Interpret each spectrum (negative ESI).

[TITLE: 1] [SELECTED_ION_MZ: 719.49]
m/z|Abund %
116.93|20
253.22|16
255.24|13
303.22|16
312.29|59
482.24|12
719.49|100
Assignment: Ion formula C38H72O10P-; adduct and structure open. This scan alone may not settle the call. Observed at 10.0 min.

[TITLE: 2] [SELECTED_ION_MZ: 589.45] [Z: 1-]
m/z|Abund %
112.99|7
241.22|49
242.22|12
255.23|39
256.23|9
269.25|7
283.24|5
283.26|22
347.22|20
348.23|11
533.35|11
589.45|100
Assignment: Tentative composition C36H61O6-. This ion alone may not settle the call. Observed at 10.0 min.

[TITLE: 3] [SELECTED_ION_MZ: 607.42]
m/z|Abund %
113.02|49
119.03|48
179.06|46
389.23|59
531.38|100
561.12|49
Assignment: Tentative composition C35H59O8-. This scan alone may not settle the call. Observed at 10.1 min.

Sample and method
Organism: Asparagopsis taxiformis
MS platform: Bruker timsTOF
Preparation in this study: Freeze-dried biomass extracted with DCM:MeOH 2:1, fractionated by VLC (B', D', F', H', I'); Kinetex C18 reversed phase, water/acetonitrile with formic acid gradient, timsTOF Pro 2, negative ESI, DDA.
Sampling year: 2021
Time: Fall
Material: gametophyte thalli
Sample metadata: chromatography: Reversed phase; Phenomenex Kinetex C18 (50 x 2.1mm,1.7um)
Title: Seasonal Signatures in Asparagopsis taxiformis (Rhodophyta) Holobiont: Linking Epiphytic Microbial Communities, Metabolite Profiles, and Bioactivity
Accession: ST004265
